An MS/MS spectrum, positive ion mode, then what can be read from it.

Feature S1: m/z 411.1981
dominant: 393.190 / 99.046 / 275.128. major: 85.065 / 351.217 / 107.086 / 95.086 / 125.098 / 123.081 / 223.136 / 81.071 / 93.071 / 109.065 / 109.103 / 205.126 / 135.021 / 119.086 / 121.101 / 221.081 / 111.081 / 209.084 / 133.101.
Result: Fragments with one fitting formula: 119.086 C9H11+, 111.081 C7H11O+, 109.065 C7H9O+, 107.086 C8H11+, 95.086 C7H11+, 85.065 C5H9O+. RT = 4.6 min

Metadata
Listed for the study as a whole: Homo sapiens, environmental samples
MS platform: Orbitrap (Q-Exactive)
Study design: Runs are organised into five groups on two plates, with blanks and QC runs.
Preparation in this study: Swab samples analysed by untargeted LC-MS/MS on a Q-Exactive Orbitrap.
Run details: material: swab
